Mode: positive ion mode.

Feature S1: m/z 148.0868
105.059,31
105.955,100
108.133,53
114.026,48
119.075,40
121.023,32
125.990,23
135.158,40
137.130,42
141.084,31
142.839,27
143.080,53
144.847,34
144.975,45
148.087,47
Tentative composition C8H10N3+. A better scan would help confirm this. Some main peaks are unassigned, so the spectrum may be mixed. The spectrum may be mixed. tR 11.9 min. Energy setting: 15.

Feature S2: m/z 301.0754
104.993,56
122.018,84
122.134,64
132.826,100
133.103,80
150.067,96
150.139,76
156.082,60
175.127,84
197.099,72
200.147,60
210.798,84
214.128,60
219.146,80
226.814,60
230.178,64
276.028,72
The ion is C18H15NaOP+. Another ion of the same compound would help confirm this. Some main peaks are unassigned, so the spectrum may be mixed. The spectrum may be mixed. tR 13.0 min. Energy setting: 15.

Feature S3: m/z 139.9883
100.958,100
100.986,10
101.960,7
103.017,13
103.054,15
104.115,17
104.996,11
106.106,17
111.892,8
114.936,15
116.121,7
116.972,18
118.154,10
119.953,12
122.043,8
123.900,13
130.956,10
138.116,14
Reads as inorganic or metal-containing ion. A better scan would help confirm this. The spectrum may be mixed. tR 13.4 min. Energy setting: 15.

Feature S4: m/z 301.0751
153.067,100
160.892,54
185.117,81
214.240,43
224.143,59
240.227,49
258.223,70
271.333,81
The ion is C18H15NaOP+. Another ion of the same compound would help confirm this. Some main peaks are unassigned, so the spectrum may be mixed. The spectrum may be mixed. tR 12.1 min. Energy setting: 15.

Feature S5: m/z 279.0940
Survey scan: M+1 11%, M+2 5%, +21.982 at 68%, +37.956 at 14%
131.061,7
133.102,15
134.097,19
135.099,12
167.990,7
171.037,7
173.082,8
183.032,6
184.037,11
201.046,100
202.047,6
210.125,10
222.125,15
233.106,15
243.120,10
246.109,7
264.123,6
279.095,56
[M+H]+ of C18H15OP, probably Triphenylphosphine oxide, O=P(c1ccccc1)(c1ccccc1)c1ccccc1. tR 13.0 min. Energy setting: 15.

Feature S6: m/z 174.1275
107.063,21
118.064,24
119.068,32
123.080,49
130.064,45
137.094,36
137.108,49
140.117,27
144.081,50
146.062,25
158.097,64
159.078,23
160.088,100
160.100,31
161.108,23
C12H16N+; most likely C12H15N as [M+H]+. No structure assigned. Some main peaks are unassigned, so the spectrum may be mixed. The spectrum may be mixed. tR 11.8 min. Energy setting: 15.

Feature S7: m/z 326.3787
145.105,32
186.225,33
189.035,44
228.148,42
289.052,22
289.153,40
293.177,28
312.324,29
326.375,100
Tentative composition C22H48N+. A better scan would help confirm this. Some main peaks are unassigned, so the spectrum may be mixed. The spectrum may be mixed. tR 11.9 min. Energy setting: 15.

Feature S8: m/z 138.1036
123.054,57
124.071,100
Tentative composition C7H12N3+. A better scan would help confirm this. Some main peaks are unassigned, so the spectrum may be mixed. The spectrum may be mixed. tR 12.9 min. Energy setting: 15.

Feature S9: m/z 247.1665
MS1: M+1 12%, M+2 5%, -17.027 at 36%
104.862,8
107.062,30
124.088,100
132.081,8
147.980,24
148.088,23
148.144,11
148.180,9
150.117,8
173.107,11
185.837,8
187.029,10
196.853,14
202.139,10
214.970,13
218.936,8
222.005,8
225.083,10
The ion is C12H19N6+. A better scan would help confirm this. tR 13.1 min. Energy setting: 15.
Assigned peaks: 124.088 C6H10N3+; 132.081 C9H10N+; 148.088 C8H10N3+ (C4H9N3 lost)

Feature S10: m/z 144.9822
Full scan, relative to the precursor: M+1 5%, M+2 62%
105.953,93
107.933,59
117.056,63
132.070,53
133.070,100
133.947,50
Tentative composition C5H2N2NaS+. A better scan would help confirm this. Some main peaks are unassigned, so the spectrum may be mixed. tR 12.2 min. Energy setting: 15.

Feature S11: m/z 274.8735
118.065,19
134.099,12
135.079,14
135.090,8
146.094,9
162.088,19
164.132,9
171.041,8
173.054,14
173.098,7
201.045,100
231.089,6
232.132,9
No confident match or formula. The spectrum may be mixed. tR 12.9 min. Energy setting: 15.

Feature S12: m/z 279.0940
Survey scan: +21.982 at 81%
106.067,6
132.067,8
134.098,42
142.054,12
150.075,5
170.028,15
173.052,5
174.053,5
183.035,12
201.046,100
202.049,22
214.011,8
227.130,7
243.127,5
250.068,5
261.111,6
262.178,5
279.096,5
[M+H]+ of C18H15OP, probably Triphenylphosphine oxide, O=P(c1ccccc1)(c1ccccc1)c1ccccc1. tR 12.5 min. Energy setting: 15.
Chance of each structure for C18H15OP [M+H]+: Triphenylphosphine oxide, O=P(c1ccccc1)(c1ccccc1)c1ccccc1 0.84; other 0.16
Assigned peaks: 201.046 C12H10OP+ from *P(=O)(c1ccccc1)c1ccccc1; 279.096 C18H16OP+ precursor

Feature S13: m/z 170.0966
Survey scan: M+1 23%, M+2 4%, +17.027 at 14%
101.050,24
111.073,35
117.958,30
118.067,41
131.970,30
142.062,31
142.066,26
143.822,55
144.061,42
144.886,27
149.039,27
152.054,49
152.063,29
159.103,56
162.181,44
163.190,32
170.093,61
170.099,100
Tentative composition C12H12N+. A better scan would help confirm this. Some main peaks are unassigned, so the spectrum may be mixed. tR 12.1 min. Energy setting: 15.

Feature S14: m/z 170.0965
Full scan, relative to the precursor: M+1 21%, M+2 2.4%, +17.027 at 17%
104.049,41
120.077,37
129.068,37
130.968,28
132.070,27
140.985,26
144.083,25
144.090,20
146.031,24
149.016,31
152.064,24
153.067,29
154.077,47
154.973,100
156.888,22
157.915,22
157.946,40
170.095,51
The ion is C12H12N+. A better scan would help confirm this. Some main peaks are unassigned, so the spectrum may be mixed. tR 12.9 min. Energy setting: 15.

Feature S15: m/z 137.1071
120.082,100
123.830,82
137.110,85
C8H13N2+; most likely C8H12N2 as [M+H]+. No structure assigned. A better scan would help confirm this. The spectrum may be mixed. tR 12.6 min. Energy setting: 15.
Chance of each structure for C8H12N2 [M+H]+: 3-methyl-2,3,5,6-tetrahydro-1H-indazole, CC1NNC2=CCCC=C21 0.20; NCc1cccc(CN)c1 0.04; Cc1cc(N)c(N)cc1C 0.04; other 0.72
Assigned peaks: 120.082 C8H10N+ (NH3 lost)

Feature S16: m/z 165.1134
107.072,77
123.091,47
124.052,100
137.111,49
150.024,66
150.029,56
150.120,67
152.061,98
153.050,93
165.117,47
Tentative composition C8H13N4+. A better scan would help confirm this. Some main peaks are unassigned, so the spectrum may be mixed. The spectrum may be mixed. tR 12.2 min. Energy setting: 15.

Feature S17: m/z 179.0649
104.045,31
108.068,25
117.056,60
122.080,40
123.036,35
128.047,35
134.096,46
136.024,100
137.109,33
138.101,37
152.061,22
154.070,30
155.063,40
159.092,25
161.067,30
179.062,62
The ion is C9H11N2S+. A better scan would help confirm this. Some main peaks are unassigned, so the spectrum may be mixed. The spectrum may be mixed. tR 12.0 min. Energy setting: 15.

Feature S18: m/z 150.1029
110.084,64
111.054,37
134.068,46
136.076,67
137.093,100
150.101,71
Tentative composition C8H12N3+. A better scan would help confirm this. The spectrum may be mixed. tR 12.4 min. Energy setting: 15.

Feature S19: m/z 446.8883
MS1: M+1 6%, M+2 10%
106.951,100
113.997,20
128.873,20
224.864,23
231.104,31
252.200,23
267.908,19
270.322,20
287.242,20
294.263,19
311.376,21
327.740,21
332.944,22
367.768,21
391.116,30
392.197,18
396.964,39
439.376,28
Reads as inorganic or metal-containing ion. A better scan would help confirm this. tR 13.3 min. Energy setting: 15.

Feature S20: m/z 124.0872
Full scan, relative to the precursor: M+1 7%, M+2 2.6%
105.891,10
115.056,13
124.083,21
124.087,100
The ion is C6H10N3+. A better scan would help confirm this. tR 12.8 min. Energy setting: 15.

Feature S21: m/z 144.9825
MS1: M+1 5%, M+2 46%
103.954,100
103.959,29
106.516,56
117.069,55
Tentative composition C5H2N2NaS+. A better scan would help confirm this. Some main peaks are unassigned, so the spectrum may be mixed. tR 12.8 min. Energy setting: 15.

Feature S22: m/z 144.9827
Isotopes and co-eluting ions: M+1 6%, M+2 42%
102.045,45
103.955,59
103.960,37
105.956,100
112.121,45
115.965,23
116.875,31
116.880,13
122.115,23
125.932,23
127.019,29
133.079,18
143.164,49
Tentative composition C5H2N2NaS+. A better scan would help confirm this. Some main peaks are unassigned, so the spectrum may be mixed. tR 13.0 min. Energy setting: 15.

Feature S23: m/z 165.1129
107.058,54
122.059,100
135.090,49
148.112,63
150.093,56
Tentative composition C8H13N4+. A better scan would help confirm this. The spectrum may be mixed. tR 13.1 min. Energy setting: 15.

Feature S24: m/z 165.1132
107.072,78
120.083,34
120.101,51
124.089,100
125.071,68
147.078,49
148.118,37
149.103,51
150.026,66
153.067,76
Tentative composition C8H13N4+. A better scan would help confirm this. Some main peaks are unassigned, so the spectrum may be mixed. The spectrum may be mixed. tR 12.6 min. Energy setting: 15.

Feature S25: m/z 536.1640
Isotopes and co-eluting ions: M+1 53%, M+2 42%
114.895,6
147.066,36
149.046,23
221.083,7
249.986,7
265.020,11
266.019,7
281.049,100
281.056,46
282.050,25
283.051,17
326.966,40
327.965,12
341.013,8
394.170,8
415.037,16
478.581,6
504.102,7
Reads as siloxane background ion. A better scan would help confirm this. tR 12.7 min. Energy setting: 15.

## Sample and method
MS platform: Waters SYNAPT G2-S
